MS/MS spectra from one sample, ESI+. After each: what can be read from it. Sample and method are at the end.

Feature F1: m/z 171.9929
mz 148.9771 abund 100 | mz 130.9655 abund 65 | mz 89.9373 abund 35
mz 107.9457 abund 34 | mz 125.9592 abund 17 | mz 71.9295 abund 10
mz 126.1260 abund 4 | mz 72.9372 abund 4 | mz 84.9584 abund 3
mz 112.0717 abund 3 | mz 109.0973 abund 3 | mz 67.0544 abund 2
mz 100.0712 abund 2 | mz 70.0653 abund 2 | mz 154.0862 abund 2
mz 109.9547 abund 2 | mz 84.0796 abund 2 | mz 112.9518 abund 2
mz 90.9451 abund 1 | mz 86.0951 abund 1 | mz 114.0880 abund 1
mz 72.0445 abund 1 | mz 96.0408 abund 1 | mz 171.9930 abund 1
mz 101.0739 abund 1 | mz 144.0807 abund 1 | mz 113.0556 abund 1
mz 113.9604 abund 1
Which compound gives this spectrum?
Likely inorganic or metal-containing ion. Retention 305 s.

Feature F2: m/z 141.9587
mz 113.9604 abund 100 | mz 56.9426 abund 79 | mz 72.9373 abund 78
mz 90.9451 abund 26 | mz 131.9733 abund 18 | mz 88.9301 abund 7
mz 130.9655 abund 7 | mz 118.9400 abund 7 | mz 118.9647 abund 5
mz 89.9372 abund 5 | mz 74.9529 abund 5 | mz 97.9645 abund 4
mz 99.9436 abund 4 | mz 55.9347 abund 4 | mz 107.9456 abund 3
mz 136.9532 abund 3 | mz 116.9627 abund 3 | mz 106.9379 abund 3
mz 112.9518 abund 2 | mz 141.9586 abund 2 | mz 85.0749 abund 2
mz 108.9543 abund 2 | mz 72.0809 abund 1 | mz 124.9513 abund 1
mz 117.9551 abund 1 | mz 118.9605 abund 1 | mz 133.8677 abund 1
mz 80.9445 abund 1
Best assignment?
Likely inorganic or metal-containing ion. Retention 307 s.

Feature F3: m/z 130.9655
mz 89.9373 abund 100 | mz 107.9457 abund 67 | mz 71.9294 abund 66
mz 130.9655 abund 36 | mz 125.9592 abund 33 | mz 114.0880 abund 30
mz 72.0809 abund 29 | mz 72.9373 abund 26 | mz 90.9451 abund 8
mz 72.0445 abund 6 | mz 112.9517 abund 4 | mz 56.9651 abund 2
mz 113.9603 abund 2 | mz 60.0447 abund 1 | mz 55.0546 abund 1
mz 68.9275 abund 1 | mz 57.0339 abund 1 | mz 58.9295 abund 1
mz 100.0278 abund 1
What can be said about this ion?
Likely inorganic or metal-containing ion. Retention 304 s.

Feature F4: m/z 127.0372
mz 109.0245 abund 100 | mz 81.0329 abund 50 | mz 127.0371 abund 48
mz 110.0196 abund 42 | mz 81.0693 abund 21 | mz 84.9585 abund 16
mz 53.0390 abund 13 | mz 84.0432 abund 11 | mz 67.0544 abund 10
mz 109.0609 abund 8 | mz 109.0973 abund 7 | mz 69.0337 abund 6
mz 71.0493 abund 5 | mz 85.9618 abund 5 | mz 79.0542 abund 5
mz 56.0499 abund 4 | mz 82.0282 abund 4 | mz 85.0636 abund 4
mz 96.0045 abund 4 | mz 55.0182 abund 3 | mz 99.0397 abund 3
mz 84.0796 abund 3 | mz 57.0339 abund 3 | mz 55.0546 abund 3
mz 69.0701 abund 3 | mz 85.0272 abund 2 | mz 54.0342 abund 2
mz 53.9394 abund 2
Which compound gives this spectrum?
By mass alone: 81.0329 C5H5O+, 71.0493 C4H7O+, 69.0337 C4H5O+, 67.0544 C5H7+. Retention 309 s.

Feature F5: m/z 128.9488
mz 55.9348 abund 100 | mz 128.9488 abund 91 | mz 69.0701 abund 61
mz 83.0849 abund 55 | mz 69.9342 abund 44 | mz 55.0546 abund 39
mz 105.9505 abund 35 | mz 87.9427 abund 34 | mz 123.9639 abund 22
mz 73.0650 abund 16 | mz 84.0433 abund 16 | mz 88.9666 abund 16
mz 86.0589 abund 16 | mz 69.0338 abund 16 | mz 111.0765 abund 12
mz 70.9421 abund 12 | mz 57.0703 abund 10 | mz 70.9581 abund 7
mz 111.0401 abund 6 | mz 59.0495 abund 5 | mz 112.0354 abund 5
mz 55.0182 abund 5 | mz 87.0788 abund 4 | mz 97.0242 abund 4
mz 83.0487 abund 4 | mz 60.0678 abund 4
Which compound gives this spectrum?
No confident match or formula. Retention 304 s.

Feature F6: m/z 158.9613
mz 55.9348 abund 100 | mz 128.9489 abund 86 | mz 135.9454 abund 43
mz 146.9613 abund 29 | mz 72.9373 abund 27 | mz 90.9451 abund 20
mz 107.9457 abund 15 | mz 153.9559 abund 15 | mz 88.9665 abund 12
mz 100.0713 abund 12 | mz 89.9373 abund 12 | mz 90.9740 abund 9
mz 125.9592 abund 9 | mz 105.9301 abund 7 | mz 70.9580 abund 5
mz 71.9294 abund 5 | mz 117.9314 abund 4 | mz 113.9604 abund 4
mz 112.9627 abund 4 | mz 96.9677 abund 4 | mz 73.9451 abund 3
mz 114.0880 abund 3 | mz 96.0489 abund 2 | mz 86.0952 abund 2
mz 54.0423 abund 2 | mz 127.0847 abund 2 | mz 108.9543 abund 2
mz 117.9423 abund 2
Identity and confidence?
Likely inorganic or metal-containing ion. Retention 308 s.

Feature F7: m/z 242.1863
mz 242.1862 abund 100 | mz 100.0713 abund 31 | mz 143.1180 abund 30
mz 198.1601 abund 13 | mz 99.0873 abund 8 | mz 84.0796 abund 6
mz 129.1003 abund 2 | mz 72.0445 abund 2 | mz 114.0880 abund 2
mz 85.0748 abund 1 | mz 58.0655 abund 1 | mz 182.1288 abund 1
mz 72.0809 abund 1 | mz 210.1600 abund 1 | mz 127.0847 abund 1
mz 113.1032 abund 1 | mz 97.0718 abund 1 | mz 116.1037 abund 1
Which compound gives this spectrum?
Tentative composition C12H24N3O2+. This ion alone may not settle the call. Retention 307 s.
Assigned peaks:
  242.1862: C12H24N3O2+ precursor
  198.1601: C10H20N3O+ (loss of C2H4O)
  143.1180: C7H15N2O+ (loss of C5H9NO)
  85.0748: C4H9N2+
  84.0796: C5H10N+
  72.0445: C3H6NO+
  58.0655: C3H8N+

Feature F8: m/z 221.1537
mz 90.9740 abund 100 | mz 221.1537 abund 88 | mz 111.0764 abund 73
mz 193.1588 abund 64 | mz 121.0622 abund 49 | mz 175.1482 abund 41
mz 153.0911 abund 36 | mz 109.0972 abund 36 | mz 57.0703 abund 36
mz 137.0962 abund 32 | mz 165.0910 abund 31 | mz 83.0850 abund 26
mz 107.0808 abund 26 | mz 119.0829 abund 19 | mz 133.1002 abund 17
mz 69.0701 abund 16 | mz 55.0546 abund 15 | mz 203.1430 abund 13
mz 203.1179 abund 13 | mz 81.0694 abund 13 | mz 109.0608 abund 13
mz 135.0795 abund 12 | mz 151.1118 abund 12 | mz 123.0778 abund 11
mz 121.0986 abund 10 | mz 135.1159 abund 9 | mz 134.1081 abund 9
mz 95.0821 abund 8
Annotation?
Ion C14H21O2+, likely [M+H]+ of C14H20O2; structure open. Retention 308 s.
Assigned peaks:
  221.1537: C14H21O2+ precursor
  203.1430: C14H19O+ (loss of H2O)
  193.1588: C13H21O+ (loss of CO)
  175.1482: C13H19+ (loss of CH2O2)
  165.0910: C10H13O2+ (loss of C4H8)
  153.0911: C9H13O2+ (loss of C5H8)
  151.1118: C10H15O+ (loss of C4H6O)
  137.0962: C9H13O+ (loss of C5H8O)
  135.1159: C10H15+ (loss of C4H6O2)
  135.0795: C9H11O+ (loss of C5H10O)
  133.1002: C10H13+ (loss of C4H8O2)
  83.0850: C6H11+
  81.0694: C6H9+
  69.0701: C5H9+
  57.0703: C4H9+
  55.0546: C4H7+
Ranked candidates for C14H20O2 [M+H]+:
  22% 2,6-Di-tert-butyl-1,4-benzoquinone, CC(C)(C)C1=CC(=O)C=C(C(C)(C)C)C1=O
  7% 3,5-Di-tert-butyl-o-benzoquinone, CC(C)(C)C1=CC(=O)C(=O)C(C(C)(C)C)=C1
  5% CC(C)(C)C1=CC(=O)C(C(C)(C)C)=CC1=O
  66% none of these

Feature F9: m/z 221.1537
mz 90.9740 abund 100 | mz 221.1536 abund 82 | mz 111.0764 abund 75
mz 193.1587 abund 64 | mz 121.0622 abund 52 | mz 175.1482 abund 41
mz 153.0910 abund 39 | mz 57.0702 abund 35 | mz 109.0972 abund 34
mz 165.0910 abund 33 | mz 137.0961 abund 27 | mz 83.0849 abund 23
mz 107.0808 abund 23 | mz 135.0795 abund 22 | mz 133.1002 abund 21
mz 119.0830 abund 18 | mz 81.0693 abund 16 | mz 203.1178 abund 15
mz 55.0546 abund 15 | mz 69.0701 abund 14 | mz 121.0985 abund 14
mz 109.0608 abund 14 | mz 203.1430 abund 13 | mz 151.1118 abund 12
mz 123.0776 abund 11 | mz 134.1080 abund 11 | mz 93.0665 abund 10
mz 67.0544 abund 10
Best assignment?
Ion C14H21O2+, likely [M+H]+ of C14H20O2; structure open. Retention 303 s.
Assigned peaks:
  221.1536: C14H21O2+ precursor
  203.1430: C14H19O+ (loss of H2O)
  193.1587: C13H21O+ (loss of CO)
  175.1482: C13H19+ (loss of CH2O2)
  165.0910: C10H13O2+ (loss of C4H8)
  153.0910: C9H13O2+ (loss of C5H8)
  151.1118: C10H15O+ (loss of C4H6O)
  137.0961: C9H13O+ (loss of C5H8O)
  135.0795: C9H11O+ (loss of C5H10O)
  134.1080: C10H14+•
  133.1002: C10H13+ (loss of C4H8O2)
  83.0849: C6H11+
  81.0693: C6H9+
  69.0701: C5H9+
  67.0544: C5H7+
  57.0702: C4H9+
  55.0546: C4H7+
Ranked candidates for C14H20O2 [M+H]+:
  22% 2,6-Di-tert-butyl-1,4-benzoquinone, CC(C)(C)C1=CC(=O)C=C(C(C)(C)C)C1=O
  7% 3,5-Di-tert-butyl-o-benzoquinone, CC(C)(C)C1=CC(=O)C(=O)C(C(C)(C)C)=C1
  5% CC(C)(C)C1=CC(=O)C(C(C)(C)C)=CC1=O
  66% none of these

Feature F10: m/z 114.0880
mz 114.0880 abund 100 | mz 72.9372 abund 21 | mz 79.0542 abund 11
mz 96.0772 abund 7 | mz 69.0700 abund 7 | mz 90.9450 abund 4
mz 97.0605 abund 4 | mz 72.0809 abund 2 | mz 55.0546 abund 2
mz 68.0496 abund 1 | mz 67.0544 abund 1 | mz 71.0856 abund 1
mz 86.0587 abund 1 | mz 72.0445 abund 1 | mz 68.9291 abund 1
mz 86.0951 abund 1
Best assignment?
Neutral losses: NH3 to 97.0605, H2O to 96.0772. Retention 305 s.

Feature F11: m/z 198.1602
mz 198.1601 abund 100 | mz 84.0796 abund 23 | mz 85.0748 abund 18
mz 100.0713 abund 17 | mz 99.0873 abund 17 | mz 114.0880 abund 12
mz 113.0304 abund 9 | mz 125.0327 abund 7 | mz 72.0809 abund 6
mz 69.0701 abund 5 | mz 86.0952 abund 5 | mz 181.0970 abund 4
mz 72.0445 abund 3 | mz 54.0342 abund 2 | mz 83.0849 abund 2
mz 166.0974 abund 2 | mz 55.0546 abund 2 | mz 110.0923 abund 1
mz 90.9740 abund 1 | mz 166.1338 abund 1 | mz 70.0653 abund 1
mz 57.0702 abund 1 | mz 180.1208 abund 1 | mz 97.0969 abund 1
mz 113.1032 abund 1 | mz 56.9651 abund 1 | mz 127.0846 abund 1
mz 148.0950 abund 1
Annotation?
Ion formula C10H20N3O+; adduct and structure open. This ion alone may not settle the call. Retention 303 s.

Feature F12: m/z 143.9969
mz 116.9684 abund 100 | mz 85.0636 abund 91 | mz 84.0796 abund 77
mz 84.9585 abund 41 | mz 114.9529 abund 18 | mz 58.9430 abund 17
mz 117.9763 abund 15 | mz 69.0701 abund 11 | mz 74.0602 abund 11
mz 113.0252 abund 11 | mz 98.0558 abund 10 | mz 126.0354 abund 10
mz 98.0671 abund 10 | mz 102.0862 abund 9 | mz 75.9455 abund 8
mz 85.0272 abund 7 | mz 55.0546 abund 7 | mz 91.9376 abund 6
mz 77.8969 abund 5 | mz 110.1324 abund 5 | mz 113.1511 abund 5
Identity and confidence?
No confident match or formula. Retention 309 s.

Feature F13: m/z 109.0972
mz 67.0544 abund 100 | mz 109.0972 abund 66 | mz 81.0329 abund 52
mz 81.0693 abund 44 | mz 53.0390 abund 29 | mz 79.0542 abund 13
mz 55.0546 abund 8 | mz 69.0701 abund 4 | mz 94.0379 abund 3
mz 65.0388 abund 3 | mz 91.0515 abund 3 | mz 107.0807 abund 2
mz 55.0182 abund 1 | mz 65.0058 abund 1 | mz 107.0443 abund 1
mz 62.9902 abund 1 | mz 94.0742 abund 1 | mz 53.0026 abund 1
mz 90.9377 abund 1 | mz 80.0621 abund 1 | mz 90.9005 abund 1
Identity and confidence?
Unknown. Retention 306 s.

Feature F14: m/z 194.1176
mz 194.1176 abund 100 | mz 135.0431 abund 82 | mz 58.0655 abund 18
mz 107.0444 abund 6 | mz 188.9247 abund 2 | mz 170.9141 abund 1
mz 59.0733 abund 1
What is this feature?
[M]+ of C11H16NO2; best candidate, uncertain: (4-carboxyphenyl)methyl-trimethylazanium, C[N+](C)(C)Cc1ccc(C(=O)O)cc1. Retention 305 s.
Assigned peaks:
  194.1176: C11H16NO2+ precursor
  135.0431: C8H7O2+ (loss of C3H9N)
  58.0655: C3H8N+
Ranked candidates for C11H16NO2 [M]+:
  58% (4-carboxyphenyl)methyl-trimethylazanium, C[N+](C)(C)Cc1ccc(C(=O)O)cc1
  6% (3-carboxyphenyl)methyl-trimethylazanium, C[N+](C)(C)Cc1cccc(C(=O)O)c1
  36% none of these

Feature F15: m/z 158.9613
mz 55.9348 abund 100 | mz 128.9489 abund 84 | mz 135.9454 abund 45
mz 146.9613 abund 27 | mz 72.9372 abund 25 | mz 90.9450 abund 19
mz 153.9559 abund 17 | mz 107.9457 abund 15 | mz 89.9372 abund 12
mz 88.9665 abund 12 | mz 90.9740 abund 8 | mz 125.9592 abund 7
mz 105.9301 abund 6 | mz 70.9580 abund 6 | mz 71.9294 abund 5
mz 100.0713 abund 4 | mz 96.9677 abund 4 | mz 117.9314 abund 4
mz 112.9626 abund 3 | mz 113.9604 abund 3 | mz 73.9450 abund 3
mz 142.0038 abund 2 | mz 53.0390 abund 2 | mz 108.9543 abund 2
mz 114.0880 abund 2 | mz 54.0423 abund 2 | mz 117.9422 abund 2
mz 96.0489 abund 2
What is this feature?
Likely inorganic or metal-containing ion. Retention 303 s.

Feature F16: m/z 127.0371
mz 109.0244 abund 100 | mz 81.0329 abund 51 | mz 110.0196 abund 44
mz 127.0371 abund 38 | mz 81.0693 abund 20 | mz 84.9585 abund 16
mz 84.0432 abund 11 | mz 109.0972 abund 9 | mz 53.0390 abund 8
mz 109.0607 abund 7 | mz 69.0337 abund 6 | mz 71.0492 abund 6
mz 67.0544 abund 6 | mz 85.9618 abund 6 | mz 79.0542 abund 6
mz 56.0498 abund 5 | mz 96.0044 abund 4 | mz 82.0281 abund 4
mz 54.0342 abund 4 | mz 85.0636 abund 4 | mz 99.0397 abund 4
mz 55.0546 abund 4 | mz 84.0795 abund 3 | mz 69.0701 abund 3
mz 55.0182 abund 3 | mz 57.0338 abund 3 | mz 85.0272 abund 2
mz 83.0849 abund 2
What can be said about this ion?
By mass alone: 81.0329 C5H5O+, 79.0542 C6H7+, 71.0492 C4H7O+. Retention 304 s.

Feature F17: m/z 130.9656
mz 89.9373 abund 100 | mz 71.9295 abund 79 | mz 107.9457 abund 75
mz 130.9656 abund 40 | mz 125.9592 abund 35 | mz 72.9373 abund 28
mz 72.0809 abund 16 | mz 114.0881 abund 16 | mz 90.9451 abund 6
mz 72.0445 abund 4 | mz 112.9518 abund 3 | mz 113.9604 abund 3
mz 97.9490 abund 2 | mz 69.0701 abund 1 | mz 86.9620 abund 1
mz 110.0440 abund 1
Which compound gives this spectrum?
Likely inorganic or metal-containing ion. Retention 308 s.

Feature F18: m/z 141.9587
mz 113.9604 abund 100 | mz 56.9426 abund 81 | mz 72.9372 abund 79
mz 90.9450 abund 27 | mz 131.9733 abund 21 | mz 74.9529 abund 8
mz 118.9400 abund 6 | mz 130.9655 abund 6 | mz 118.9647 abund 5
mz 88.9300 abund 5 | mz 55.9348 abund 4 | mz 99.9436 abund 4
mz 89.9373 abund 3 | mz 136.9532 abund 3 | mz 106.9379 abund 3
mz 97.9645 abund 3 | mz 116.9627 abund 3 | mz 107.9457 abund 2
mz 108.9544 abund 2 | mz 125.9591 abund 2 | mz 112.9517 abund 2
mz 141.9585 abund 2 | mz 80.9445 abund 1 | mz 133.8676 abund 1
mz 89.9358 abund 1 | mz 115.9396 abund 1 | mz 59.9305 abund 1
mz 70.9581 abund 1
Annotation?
Likely inorganic or metal-containing ion. Retention 302 s.

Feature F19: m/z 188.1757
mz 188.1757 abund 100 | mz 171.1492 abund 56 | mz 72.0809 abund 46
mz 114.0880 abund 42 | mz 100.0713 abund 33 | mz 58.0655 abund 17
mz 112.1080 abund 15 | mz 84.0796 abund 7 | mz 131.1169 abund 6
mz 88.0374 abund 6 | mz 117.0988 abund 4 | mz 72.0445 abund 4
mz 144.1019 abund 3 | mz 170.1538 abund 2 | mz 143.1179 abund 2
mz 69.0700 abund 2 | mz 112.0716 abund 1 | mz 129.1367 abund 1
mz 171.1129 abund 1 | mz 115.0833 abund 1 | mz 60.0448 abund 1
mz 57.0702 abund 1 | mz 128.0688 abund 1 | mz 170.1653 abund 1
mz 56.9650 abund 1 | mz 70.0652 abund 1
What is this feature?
Tentative composition C9H22N3O+. The call may need more than this one scan. Retention 303 s.
Assigned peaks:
  188.1757: C9H22N3O+ precursor
  171.1492: C9H19N2O+ (loss of NH3)
  131.1169: C6H15N2O+ (loss of C3H7N)
  84.0796: C5H10N+
  72.0809: C4H10N+
  72.0445: C3H6NO+
  58.0655: C3H8N+

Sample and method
Organism: Caenorhabditis elegans
Instrument: Q Exactive HF
Study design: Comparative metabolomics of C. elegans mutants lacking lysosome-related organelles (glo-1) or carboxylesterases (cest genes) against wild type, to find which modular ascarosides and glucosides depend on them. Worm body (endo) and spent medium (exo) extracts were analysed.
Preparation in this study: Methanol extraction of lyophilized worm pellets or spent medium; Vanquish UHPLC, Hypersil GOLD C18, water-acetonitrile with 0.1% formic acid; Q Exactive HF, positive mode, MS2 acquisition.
Method: positive ion mode
Genotype: cest-33 mutant
Material: spent medium (exo-metabolome)
Data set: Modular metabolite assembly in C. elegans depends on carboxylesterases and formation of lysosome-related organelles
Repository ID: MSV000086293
